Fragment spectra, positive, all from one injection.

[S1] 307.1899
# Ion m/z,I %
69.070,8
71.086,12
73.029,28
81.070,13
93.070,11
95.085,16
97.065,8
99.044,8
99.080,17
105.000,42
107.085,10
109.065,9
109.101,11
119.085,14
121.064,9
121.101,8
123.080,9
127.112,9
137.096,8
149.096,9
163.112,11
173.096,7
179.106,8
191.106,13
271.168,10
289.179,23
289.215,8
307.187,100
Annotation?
Precursor loses H2O to 289.179. Low-mass fragments fit 163.112 C11H15O+, 149.096 C10H13O+, 137.096 C9H13O+, 127.112 C8H15O+, 123.080 C8H11O+, 121.101 C9H13+, 121.064 C8H9O+, 119.085 C9H11+, 109.101 C8H13+, 109.065 C7H9O+, 107.085 C8H11+, 99.080 C6H11O+, 99.044 C5H7O2+, 97.065 C6H9O+, 95.085 C7H11+, 93.070 C7H9+, 81.070 C6H9+, 73.029 C3H5O2+, 71.086 C5H11+, 69.070 C5H9+. Retention time: 5.0 min.

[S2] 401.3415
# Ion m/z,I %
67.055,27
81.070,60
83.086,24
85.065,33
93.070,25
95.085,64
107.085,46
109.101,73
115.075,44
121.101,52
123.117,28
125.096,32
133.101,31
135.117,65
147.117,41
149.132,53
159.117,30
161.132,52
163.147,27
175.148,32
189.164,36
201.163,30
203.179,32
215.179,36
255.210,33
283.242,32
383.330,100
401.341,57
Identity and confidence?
Precursor loses H2O to 383.330. Low-mass fragments fit 161.132 C12H17+, 159.117 C12H15+, 149.132 C11H17+, 147.117 C11H15+, 135.117 C10H15+, 133.101 C10H13+, 125.096 C8H13O+, 123.117 C9H15+, 121.101 C9H13+, 115.075 C6H11O2+, 109.101 C8H13+, 107.085 C8H11+, 95.085 C7H11+, 93.070 C7H9+, 85.065 C5H9O+, 83.086 C6H11+, 81.070 C6H9+, 67.055 C5H7+. Retention time: 5.0 min.

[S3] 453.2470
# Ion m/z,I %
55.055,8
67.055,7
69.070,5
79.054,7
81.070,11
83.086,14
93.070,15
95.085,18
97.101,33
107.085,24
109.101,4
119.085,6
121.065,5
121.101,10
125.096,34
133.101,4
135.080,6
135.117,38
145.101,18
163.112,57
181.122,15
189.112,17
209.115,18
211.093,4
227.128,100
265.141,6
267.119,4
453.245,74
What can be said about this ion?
The ion at 227.128 would be the monomer if this is a proton-bound dimer. Low-mass fragments fit 163.112 C11H15O+, 145.101 C11H13+, 135.117 C10H15+, 135.080 C9H11O+, 125.096 C8H13O+, 121.101 C9H13+, 119.085 C9H11+, 107.085 C8H11+, 97.101 C7H13+, 95.085 C7H11+, 93.070 C7H9+, 83.086 C6H11+, 81.070 C6H9+, 79.054 C6H7+, 67.055 C5H7+, 55.055 C4H7+. Candidate ion formulas, none certain: C24H37O8+ (score 0.25, explains 95%). Retention time: 5.0 min.

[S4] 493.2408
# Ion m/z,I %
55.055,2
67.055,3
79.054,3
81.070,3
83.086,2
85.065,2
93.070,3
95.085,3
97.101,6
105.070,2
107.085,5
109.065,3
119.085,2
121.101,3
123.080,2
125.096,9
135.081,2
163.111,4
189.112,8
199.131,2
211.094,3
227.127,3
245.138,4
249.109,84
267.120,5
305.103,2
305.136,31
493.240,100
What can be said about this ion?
C24H38NaO9+; most likely C24H38O9 as [M+Na]+. No structure assigned. (p = 0.83). Retention time: 5.0 min.
Annotated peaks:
- 97.101: C7H13+
- 107.085: C8H11+
- 125.096: C8H13O+
- 163.111: C11H15O+
- 189.112: C9H17O4+
- 245.138: C12H21O5+
- 249.109: C12H18NaO4+
- 267.120: C12H20NaO5+
- 305.136: C15H22NaO5+
- 493.240: precursor

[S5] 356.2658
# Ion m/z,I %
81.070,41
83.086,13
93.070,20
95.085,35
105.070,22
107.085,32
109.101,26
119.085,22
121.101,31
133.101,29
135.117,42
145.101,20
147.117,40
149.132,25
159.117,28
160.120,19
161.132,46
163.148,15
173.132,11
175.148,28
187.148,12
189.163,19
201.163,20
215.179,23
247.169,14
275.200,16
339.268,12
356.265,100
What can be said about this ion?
Composition C24H35O2+; not identified further. Likely class: Steroids and steroid derivatives. What was isolated is the M+1 isotope of that ion. (p = 0.92). Retention time: 5.1 min.

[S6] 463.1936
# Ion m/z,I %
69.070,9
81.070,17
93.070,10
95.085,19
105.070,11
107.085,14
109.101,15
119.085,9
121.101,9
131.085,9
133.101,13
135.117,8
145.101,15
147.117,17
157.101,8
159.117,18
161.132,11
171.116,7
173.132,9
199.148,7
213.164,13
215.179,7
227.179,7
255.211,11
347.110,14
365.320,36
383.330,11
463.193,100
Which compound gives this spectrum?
Tentative composition C22H32NaO9+. (p = 0.69). Retention time: 5.1 min.
Annotated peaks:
- 69.070: C5H9+
- 81.070: C6H9+
- 93.070: C7H9+
- 95.085: C7H11+
- 105.070: C8H9+
- 107.085: C8H11+
- 109.101: C8H13+
- 119.085: C9H11+
- 121.101: C9H13+
- 131.085: C10H11+
- 133.101: C10H13+
- 135.117: C10H15+
- 145.101: C11H13+
- 147.117: C11H15+
- 157.101: C12H13+
- 159.117: C12H15+
- 161.132: C12H17+
- 171.116: C13H15+
- 173.132: C13H17+
- 199.148: C15H19+
- 213.164: C16H21+
- 215.179: C16H23+
- 227.179: C17H23+
- 255.211: C19H27+
- 347.110: C16H20NaO7+
- 463.193: precursor

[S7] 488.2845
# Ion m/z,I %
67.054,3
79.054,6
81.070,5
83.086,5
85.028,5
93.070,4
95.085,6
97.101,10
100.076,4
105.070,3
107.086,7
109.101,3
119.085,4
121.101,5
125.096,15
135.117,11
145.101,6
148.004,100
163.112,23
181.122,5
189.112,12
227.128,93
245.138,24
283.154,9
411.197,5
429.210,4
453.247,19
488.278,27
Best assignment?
Tentative composition C24H42NO9+. This ion alone may not settle the call. (p = 0.72). Retention time: 5.1 min.
Annotated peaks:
- 79.054: C6H7+
- 81.070: C6H9+
- 83.086: C6H11+
- 85.028: C4H5O2+
- 93.070: C7H9+
- 95.085: C7H11+
- 97.101: C7H13+
- 107.086: C8H11+
- 121.101: C9H13+
- 125.096: C8H13O+
- 135.117: C10H15+
- 145.101: C11H13+
- 163.112: C11H15O+
- 181.122: C11H17O2+
- 189.112: C9H17O4+
- 227.128: C12H19O4+
- 245.138: C12H21O5+
- 283.154: C15H23O5+
- 453.247: C24H37O8+

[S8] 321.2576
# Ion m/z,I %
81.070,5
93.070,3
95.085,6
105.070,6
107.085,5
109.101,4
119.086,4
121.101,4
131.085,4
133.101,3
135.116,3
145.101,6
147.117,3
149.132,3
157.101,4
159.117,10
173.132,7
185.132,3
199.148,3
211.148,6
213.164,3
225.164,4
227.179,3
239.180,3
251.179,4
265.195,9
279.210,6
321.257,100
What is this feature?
Tentative composition C24H33+. This spectrum alone may not be enough to confirm it. (p = 0.69). Retention time: 5.1 min.
Annotated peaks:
- 81.070: C6H9+
- 93.070: C7H9+
- 95.085: C7H11+
- 105.070: C8H9+
- 107.085: C8H11+
- 109.101: C8H13+
- 119.086: C9H11+
- 121.101: C9H13+
- 131.085: C10H11+
- 133.101: C10H13+
- 135.116: C10H15+
- 145.101: C11H13+
- 147.117: C11H15+
- 149.132: C11H17+
- 157.101: C12H13+
- 159.117: C12H15+
- 173.132: C13H17+
- 185.132: C14H17+
- 199.148: C15H19+
- 211.148: C16H19+
- 213.164: C16H21+
- 225.164: C17H21+
- 227.179: C17H23+
- 239.180: C18H23+
- 251.179: C19H23+
- 265.195: C20H25+
- 279.210: C21H27+
- 321.257: precursor
Structure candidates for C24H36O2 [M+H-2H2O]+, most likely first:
- 0.23 CC12CCC(O)CC1=CC(O)C1C2CCC2(C)C(C3=CCCC3)CCC12
- 0.05 CC#CC(C)(O)C1CCC2C3CC=C4CC(O)CCC4(C)C3CCC21C
- 0.05 CC12CCC(C3=CCCC3)CC1=CC(O)C1C2CCC2(C)C(O)CCC12
- 0.67 other

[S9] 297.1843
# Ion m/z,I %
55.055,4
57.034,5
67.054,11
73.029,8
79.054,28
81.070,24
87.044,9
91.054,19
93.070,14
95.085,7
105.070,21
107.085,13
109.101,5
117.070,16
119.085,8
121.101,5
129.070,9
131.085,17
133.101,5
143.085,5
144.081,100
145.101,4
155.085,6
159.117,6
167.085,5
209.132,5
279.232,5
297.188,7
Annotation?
Tentative composition C20H25O2+. (p = 0.84). Retention time: 5.1 min.
Annotated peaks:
- 55.055: C4H7+
- 57.034: C3H5O+
- 67.054: C5H7+
- 73.029: C3H5O2+
- 79.054: C6H7+
- 81.070: C6H9+
- 87.044: C4H7O2+
- 91.054: C7H7+
- 93.070: C7H9+
- 95.085: C7H11+
- 105.070: C8H9+
- 107.085: C8H11+
- 109.101: C8H13+
- 117.070: C9H9+
- 119.085: C9H11+
- 121.101: C9H13+
- 129.070: C10H9+
- 131.085: C10H11+
- 133.101: C10H13+
- 143.085: C11H11+
- 145.101: C11H13+
- 155.085: C12H11+
- 159.117: C12H15+
- 167.085: C13H11+
- 209.132: C16H17+
- 297.188: precursor
Structure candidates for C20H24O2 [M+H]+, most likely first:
- 0.38 Exemestane, C=C1CC2C(CCC3(C)C(=O)CCC23)C2(C)C=CC(=O)C=C12
- 0.62 other

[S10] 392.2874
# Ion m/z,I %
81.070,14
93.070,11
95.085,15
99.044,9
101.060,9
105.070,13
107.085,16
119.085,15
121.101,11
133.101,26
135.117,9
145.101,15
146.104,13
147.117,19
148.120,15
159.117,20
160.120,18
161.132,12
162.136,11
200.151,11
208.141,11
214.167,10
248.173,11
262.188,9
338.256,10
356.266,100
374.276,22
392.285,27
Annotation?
Precursor loses H2O to 374.276, 2 H2O to 356.266. Low-mass fragments fit 161.132 C12H17+, 159.117 C12H15+, 147.117 C11H15+, 145.101 C11H13+, 135.117 C10H15+, 133.101 C10H13+, 121.101 C9H13+, 119.085 C9H11+, 107.085 C8H11+, 105.070 C8H9+, 101.060 C5H9O2+, 99.044 C5H7O2+, 95.085 C7H11+, 93.070 C7H9+, 81.070 C6H9+. Retention time: 5.2 min.

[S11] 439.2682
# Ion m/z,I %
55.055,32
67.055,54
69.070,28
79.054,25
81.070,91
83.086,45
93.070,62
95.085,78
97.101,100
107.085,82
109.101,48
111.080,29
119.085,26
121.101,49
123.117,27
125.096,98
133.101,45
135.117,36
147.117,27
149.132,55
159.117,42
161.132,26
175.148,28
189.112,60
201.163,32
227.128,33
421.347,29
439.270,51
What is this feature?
Tentative composition C24H39O7+. This ion alone may not settle the call. (p = 0.88). Retention time: 5.2 min.
Annotated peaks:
- 55.055: C4H7+
- 67.055: C5H7+
- 69.070: C5H9+
- 79.054: C6H7+
- 81.070: C6H9+
- 83.086: C6H11+
- 93.070: C7H9+
- 95.085: C7H11+
- 97.101: C7H13+
- 107.085: C8H11+
- 109.101: C8H13+
- 111.080: C7H11O+
- 119.085: C9H11+
- 121.101: C9H13+
- 123.117: C9H15+
- 125.096: C8H13O+
- 133.101: C10H13+
- 135.117: C10H15+
- 147.117: C11H15+
- 149.132: C11H17+
- 159.117: C12H15+
- 161.132: C12H17+
- 175.148: C13H19+
- 189.112: C9H17O4+
- 201.163: C15H21+
- 227.128: C12H19O4+
- 439.270: precursor

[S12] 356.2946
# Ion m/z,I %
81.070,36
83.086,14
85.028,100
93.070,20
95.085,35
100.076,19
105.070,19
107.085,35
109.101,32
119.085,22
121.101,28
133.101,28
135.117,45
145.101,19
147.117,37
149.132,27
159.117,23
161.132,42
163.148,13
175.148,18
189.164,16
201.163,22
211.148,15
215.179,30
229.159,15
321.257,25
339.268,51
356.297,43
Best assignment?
C24H38NO+; most likely C24H41NO3 as [M+H-2H2O]+. No structure assigned. Likely class: Steroids and steroid derivatives. (p = 0.78). Retention time: 5.2 min.
Annotated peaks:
- 81.070: C6H9+
- 83.086: C6H11+
- 93.070: C7H9+
- 95.085: C7H11+
- 100.076: C5H10NO+
- 105.070: C8H9+
- 107.085: C8H11+
- 109.101: C8H13+
- 119.085: C9H11+
- 121.101: C9H13+
- 133.101: C10H13+
- 135.117: C10H15+
- 145.101: C11H13+
- 147.117: C11H15+
- 149.132: C11H17+
- 159.117: C12H15+
- 161.132: C12H17+
- 163.148: C12H19+
- 175.148: C13H19+
- 189.164: C14H21+
- 201.163: C15H21+
- 211.148: C16H19+
- 215.179: C16H23+
- 229.159: C16H21O+
- 321.257: C24H33+
- 339.268: C24H35O+
- 356.297: precursor
Structure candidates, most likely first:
- 0.08 CC(CCC(N)=O)C1CCC2C3CC(O)C4CC(O)CCC4(C)C3CCC12C as [M+H-2H2O]+ (in silico)
- 0.04 CC(CCC(N)=O)C1CCC2C3C(O)CC4CC(O)CCC4(C)C3CCC12C as [M+H-2H2O]+
- 0.03 CC(CCC(N)=O)C1CCC2C3CC=C4CC(O)CCC4(C)C3CCC12C as [M+H-H2O]+
- 0.85 other

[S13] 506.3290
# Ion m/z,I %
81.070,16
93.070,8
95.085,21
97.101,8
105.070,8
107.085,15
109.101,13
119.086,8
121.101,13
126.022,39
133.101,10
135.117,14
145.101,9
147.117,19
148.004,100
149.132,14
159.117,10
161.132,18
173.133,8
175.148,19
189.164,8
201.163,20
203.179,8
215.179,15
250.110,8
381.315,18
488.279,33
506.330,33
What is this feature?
C29H48NO4S+; most likely C29H51NO6S as [M+H-2H2O]+. No structure assigned. Likely class: Steroids and steroid derivatives. A better scan would help confirm this. (p = 0.84). Retention time: 5.2 min.
Annotated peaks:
- 81.070: C6H9+
- 93.070: C7H9+
- 95.085: C7H11+
- 97.101: C7H13+
- 105.070: C8H9+
- 107.085: C8H11+
- 109.101: C8H13+
- 119.086: C9H11+
- 121.101: C9H13+
- 126.022: C2H8NO3S+
- 133.101: C10H13+
- 135.117: C10H15+
- 145.101: C11H13+
- 147.117: C11H15+
- 149.132: C11H17+
- 159.117: C12H15+
- 161.132: C12H17+
- 173.133: C13H17+
- 175.148: C13H19+
- 189.164: C14H21+
- 201.163: C15H21+
- 203.179: C15H23+
- 215.179: C16H23+
- 250.110: C10H20NO4S+
- 381.315: C27H41O+
- 506.330: precursor
Structure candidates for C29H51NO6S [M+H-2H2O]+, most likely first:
- 0.39 3alpha,7alpha-dihydroxy-5beta-cholestan-26-oyl taurine, CC(CCCC(C)C1CCC2C3C(O)CC4CC(O)CCC4(C)C3CCC12C)C(=O)NCCS(=O)(=O)O
- 0.61 other

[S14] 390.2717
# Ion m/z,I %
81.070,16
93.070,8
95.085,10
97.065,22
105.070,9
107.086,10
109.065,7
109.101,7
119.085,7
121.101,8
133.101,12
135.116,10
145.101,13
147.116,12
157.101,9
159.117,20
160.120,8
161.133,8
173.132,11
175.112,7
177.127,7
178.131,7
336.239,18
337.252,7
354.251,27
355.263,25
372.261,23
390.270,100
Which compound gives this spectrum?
C24H37O4+; most likely C24H36O4 as [M+H]+. No structure assigned. Likely class: Steroids and steroid derivatives. What was isolated is the M+1 isotope of that ion. (p = 0.74). Retention time: 5.2 min.

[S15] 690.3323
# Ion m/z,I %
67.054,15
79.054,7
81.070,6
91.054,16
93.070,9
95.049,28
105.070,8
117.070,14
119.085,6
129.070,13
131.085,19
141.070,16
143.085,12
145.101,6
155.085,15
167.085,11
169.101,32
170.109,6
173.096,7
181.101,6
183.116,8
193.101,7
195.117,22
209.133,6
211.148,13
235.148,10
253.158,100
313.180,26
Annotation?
C32H52NO15+; most likely C32H48O15 as [M+NH4]+. No structure assigned. (p = 0.82). Retention time: 5.2 min.
Annotated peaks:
- 67.054: C5H7+
- 79.054: C6H7+
- 81.070: C6H9+
- 91.054: C7H7+
- 93.070: C7H9+
- 95.049: C6H7O+
- 105.070: C8H9+
- 117.070: C9H9+
- 119.085: C9H11+
- 129.070: C10H9+
- 131.085: C10H11+
- 141.070: C11H9+
- 143.085: C11H11+
- 145.101: C11H13+
- 155.085: C12H11+
- 167.085: C13H11+
- 169.101: C13H13+
- 173.096: C12H13O+
- 181.101: C14H13+
- 183.116: C14H15+
- 193.101: C15H13+
- 195.117: C15H15+
- 209.133: C16H17+
- 211.148: C16H19+
- 235.148: C18H19+
- 253.158: C18H21O+
- 313.180: C20H25O3+

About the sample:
Source given for the study: environmental samples
MS platform: Q Exactive
Preparation in this study: Extraction in 7:3 MeOH:water (bulk) or 9:1 ethanol:water (swabs), Oasis HLB SPE, Vanquish UHPLC Kinetex C18, Q Exactive positive-mode DDA.
Sample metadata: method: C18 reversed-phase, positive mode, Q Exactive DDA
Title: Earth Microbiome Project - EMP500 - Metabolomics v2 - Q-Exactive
